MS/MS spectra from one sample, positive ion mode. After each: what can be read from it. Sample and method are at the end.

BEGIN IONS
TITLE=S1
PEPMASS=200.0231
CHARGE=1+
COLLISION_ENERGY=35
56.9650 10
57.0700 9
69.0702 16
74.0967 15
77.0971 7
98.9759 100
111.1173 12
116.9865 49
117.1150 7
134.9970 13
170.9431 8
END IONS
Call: Likely inorganic or metal-containing ion. Confidence 0.80. It comes off at 1129 s.

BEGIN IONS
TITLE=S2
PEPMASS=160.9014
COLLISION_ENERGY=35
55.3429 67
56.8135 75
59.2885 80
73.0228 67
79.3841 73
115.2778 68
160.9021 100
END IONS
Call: Likely inorganic or metal-containing ion. This scan alone may not settle the call. Confidence 0.78. It comes off at 1129 s.

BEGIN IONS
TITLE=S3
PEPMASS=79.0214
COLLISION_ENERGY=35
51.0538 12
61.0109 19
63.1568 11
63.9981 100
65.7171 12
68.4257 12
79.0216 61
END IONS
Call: Likely formula C2H6OS ([M+H]+, ion C2H7OS+). Confidence 0.75. It comes off at 1129 s.
Chance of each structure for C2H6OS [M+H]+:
  Dimethyl sulfoxide, C[S+](C)[O-], p=0.21
  2-Mercaptoethanol, OCCS, p=0.05
  something else, p=0.74

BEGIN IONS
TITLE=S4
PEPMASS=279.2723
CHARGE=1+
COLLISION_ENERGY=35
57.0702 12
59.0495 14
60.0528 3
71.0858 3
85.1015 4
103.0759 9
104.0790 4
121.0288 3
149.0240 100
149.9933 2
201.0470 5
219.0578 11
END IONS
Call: Composition C15H36NO3+; not identified further. What was isolated is the M+1 isotope of that ion. The spectrum may be mixed. It comes off at 1129 s.

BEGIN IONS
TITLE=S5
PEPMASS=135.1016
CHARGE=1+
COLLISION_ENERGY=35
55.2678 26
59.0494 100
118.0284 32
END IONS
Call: Likely formula C6H14O3 ([M+H]+, ion C6H15O3+). This scan alone may not settle the call. Confidence 0.78. It comes off at 1130 s.
Chance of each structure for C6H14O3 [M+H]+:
  1,2,6-Hexanetriol, OCCCCC(O)CO, p=0.31
  Diglyme, COCCOCCOC, p=0.13
  poly(propylene glycol) macromolecule, CC(O)COC(C)CO, p=0.06
  something else, p=0.50

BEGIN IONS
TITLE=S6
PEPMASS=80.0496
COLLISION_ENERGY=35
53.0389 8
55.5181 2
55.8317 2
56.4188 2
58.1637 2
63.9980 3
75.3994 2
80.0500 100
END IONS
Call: Composition C5H6N+; not identified further. May be an in-source fragment. It comes off at 1130 s.

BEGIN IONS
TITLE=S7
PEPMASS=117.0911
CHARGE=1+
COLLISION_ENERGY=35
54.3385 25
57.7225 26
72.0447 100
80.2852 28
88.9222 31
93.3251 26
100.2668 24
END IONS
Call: Composition C6H13O2+; not identified further. This scan alone may not settle the call. Some main peaks are unassigned, so the spectrum may be mixed. It comes off at 1131 s.

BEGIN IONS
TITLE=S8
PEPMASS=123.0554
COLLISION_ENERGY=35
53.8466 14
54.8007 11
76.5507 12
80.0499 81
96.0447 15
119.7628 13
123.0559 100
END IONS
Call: [M+H]+ of C6H6N2O; a weak lead is Nicotinamide, NC(=O)c1cccnc1 or something close to it. Likely class: Pyridines and derivatives. Confidence 0.62. It comes off at 1131 s.
Chance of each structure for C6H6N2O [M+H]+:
  Nicotinamide, NC(=O)c1cccnc1, p=0.46
  Isonicotinamide, NC(=O)c1ccncc1, p=0.08
  something else, p=0.46

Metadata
Sample origin: Vibrio cholerae
Mass spectrometer: Thermo Fusion Orbitrap
Study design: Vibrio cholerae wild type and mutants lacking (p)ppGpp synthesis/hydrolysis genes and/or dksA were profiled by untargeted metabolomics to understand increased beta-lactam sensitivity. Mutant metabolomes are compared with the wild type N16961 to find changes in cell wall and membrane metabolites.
Method: hilic pos
Material: bacterial cells
Strain: N16961 background
Sample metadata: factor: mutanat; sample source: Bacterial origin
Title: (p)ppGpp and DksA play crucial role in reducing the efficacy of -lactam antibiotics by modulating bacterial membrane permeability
